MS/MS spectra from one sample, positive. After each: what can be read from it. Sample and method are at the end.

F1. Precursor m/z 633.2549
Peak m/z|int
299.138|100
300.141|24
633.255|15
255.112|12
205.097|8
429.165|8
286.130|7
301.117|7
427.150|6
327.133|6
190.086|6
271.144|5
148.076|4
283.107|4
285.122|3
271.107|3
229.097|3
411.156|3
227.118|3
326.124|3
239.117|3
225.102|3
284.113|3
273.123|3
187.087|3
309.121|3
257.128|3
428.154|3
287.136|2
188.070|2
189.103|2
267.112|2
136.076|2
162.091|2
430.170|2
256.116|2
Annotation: Tentative composition C33H37N4O9+. Eluted at 4.3 min.
Assigned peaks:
633.255 C33H37N4O9+ (precursor)
429.165 C22H25N2O7+
427.150 C22H23N2O7+
327.133 C18H19N2O4+
301.117 C16H17N2O4+
299.138 C17H19N2O3+
286.130 C13H20NO6+
271.144 C16H19N2O2+
255.112 C15H15N2O2+
205.097 C11H13N2O2+
190.086 C11H12NO2+

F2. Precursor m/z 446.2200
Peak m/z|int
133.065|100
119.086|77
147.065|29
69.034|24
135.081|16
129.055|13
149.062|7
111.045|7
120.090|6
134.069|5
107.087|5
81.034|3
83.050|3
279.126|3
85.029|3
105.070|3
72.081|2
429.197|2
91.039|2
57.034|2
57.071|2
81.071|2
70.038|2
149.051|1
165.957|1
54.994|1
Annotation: Small ions: 119.086 C9H11+, 111.045 C6H7O2+, 107.087 C8H11+. Eluted at 4.3 min.

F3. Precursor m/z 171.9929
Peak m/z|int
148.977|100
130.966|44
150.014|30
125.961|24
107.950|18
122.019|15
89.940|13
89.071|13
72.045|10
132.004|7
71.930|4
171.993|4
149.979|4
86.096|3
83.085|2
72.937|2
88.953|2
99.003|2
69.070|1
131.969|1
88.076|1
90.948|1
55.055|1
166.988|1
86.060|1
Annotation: Reads as inorganic or metal-containing ion. Eluted at 4.3 min.

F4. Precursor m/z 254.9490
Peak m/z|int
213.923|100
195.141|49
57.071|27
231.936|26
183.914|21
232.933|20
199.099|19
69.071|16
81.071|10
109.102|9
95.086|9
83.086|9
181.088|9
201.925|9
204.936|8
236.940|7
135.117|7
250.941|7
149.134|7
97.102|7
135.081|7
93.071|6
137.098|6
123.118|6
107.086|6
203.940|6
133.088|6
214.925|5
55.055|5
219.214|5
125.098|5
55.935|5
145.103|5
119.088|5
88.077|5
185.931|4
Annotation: Reads as inorganic or metal-containing ion. Eluted at 4.3 min.

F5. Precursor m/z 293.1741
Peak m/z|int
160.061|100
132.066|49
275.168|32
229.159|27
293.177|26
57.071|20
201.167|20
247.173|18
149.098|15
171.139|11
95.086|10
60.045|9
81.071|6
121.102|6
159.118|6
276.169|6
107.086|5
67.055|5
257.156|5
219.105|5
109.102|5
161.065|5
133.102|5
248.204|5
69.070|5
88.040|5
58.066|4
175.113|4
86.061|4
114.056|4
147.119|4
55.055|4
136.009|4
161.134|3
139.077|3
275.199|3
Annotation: Ion C17H25O4+, likely [M+H]+ of C17H24O4; structure open. Some main peaks are unassigned, so the spectrum may be mixed. Eluted at 4.4 min.

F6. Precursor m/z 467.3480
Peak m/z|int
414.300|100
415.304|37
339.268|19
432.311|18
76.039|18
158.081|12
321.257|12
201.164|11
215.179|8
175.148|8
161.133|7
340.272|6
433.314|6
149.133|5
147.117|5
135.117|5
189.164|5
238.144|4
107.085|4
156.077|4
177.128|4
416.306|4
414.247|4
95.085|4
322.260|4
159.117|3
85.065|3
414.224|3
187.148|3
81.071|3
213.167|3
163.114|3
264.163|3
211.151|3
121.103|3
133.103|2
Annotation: Likely Glycoursodeoxycholic acid, CC(CCC(=O)NCC(=O)O)C1CCC2C3C(O)CC4CC(O)CCC4(C)C3CCC12C or a close isomer (C26H43NO5, [M+NH4]+). Class: Steroids and steroid derivatives. Eluted at 4.4 min.
Assigned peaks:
432.311 C26H42NO4+ (H2O + NH3 lost)
414.300 C26H40NO3+ (2 H2O + NH3 lost)
339.268 C24H35O+
321.257 C24H33+
238.144 C13H20NO3+
215.179 C16H23+
201.164 C15H21+
189.164 C14H21+
177.128 C12H17O+
175.148 C13H19+
161.133 C12H17+
158.081 C7H12NO3+
149.133 C11H17+
147.117 C11H15+
135.117 C10H15+
107.085 C8H11+
76.039 C2H6NO2+

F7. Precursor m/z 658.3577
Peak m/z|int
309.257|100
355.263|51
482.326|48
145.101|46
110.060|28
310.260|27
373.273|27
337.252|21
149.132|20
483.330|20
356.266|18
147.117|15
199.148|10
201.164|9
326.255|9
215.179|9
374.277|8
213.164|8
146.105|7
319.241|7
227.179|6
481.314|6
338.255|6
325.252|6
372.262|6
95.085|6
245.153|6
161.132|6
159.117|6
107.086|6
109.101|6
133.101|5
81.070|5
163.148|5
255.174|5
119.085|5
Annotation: Ion C36H52NO10+, likely [M+H]+ of C36H51NO10; structure open. Eluted at 4.4 min.
Assigned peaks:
482.326 C30H44NO4+
481.314 C27H45O7+
373.273 C24H37O3+
355.263 C24H35O2+
337.252 C24H33O+
325.252 C23H33O+
319.241 C24H31+
309.257 C23H33+
255.174 C18H23O+
245.153 C16H21O2+
227.179 C17H23+
215.179 C16H23+
213.164 C16H21+
201.164 C15H21+
199.148 C15H19+
163.148 C12H19+
161.132 C12H17+
159.117 C12H15+
149.132 C11H17+
147.117 C11H15+
145.101 C11H13+
133.101 C10H13+
119.085 C9H11+
110.060 C6H8NO+
109.101 C8H13+
107.086 C8H11+
95.085 C7H11+
81.070 C6H9+
Chance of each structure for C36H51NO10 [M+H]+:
CC(CCC(=O)Nc1ccc(OC2OC(C(=O)O)C(O)C(O)C2O)cc1)C1CCC2C3CCC4CC(O)CCC4(C)C3CC(=O)C12C (in silico): 17%
not listed: 83%

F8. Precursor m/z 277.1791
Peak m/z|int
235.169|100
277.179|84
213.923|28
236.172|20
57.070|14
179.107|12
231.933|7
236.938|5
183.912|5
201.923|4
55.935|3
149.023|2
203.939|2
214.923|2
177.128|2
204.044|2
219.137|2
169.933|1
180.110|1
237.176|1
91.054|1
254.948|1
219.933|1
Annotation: Tentative composition C17H25O3+. This spectrum alone may not be enough to confirm it. Eluted at 4.4 min.
Assigned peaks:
277.179 C17H25O3+ (precursor)
235.169 C15H23O2+ (C2H2O lost)
179.107 C11H15O2+ (C6H10O lost)
57.070 C4H9+

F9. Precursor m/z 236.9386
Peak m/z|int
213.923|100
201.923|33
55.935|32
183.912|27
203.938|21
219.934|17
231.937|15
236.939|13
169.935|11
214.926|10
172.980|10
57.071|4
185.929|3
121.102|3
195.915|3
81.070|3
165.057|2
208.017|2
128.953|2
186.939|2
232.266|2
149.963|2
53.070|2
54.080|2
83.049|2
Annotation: Reads as inorganic or metal-containing ion. Eluted at 4.4 min.

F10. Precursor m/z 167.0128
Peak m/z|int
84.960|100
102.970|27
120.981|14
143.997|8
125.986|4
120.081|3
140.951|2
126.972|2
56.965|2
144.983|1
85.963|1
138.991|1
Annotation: Reads as inorganic or metal-containing ion. Eluted at 4.4 min.

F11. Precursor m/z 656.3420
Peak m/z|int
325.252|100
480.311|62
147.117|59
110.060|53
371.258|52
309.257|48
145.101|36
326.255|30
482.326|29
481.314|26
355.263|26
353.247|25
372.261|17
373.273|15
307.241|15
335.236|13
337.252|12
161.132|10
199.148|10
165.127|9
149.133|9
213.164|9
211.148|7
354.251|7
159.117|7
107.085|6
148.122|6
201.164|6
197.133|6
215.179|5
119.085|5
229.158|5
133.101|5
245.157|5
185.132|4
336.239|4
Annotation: Mass differences fit C6H8O6 to 480.311. Small ions: 161.132 C12H17+, 159.117 C12H15+, 149.133 C11H17+, 147.117 C11H15+, 145.101 C11H13+, 107.085 C8H11+. Eluted at 4.4 min.

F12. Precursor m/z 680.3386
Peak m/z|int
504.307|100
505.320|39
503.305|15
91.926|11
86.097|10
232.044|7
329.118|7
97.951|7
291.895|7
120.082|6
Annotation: Ion C36H51NNaO10+, likely [M+Na]+ of C36H51NO10; structure open. Another ion of the same compound would help confirm this. Eluted at 4.4 min.
Assigned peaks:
504.307 C30H43NNaO4+
120.082 C8H10N+
86.097 C5H12N+

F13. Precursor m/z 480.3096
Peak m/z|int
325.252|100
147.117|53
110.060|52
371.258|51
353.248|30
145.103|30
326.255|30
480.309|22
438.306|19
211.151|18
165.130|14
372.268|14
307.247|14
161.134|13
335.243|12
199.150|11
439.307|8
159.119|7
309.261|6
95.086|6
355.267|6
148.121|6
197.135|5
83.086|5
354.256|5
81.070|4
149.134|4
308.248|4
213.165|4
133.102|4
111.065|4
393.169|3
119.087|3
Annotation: Ion C30H42NO4+, likely [M+H]+ of C30H41NO4; structure open. Eluted at 4.4 min.
Assigned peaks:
480.309 C30H42NO4+ (precursor)
372.268 C27H34N+
371.258 C24H35O3+
353.248 C24H33O2+
325.252 C23H33O+
147.117 C11H15+
110.060 C6H8NO+
95.086 C7H11+
83.086 C6H11+
81.070 C6H9+
Chance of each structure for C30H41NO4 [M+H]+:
CC(CCC(=O)Nc1ccc(O)cc1)C1CCC2C3CCC4CC(=O)CCC4(C)C3CC(=O)C12C (in silico): 9%
CC(CCC(=O)Nc1ccccc1O)C1CCC2C3CCC4CC(=O)CCC4(C)C3CC(=O)C12C (in silico): 6%
not listed: 85%

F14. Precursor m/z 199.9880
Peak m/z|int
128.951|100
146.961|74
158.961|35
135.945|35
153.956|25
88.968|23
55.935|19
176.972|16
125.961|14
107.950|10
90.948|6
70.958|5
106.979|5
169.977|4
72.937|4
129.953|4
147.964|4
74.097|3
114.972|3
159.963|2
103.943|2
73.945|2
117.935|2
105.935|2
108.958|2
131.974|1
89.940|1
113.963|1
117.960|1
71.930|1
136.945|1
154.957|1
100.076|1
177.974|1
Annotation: Reads as inorganic or metal-containing ion. Eluted at 4.4 min.

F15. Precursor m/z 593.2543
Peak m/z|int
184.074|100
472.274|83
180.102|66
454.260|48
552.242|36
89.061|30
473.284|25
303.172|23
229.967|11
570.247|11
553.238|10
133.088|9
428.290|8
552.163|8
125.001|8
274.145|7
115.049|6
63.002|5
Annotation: Small ions: 115.049 C4H7N2O2+, 89.061 C4H9O2+. Candidate ion formulas, none certain: C30H42KN4O4S+, score 0.47. Eluted at 4.4 min.

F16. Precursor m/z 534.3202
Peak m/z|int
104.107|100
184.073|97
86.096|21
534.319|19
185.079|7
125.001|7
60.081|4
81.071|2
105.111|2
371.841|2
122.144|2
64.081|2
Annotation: Likely the lipid PC 18:2 (C26H48NO8P, [M+H]+). Eluted at 4.5 min.
Assigned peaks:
534.319 C26H49NO8P+ (precursor)
184.073 C5H15NO4P+
104.107 C5H14NO+
86.096 C5H12N+

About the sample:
Organism or sample type: Homo sapiens
Instrument: Q Exactive
Preparation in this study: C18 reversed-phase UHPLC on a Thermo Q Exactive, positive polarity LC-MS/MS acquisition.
Material: blood plasma
Method: C18 RP-UHPLC, positive mode, Q Exactive
Title: ONR HumanStudy
Tags: Sleep
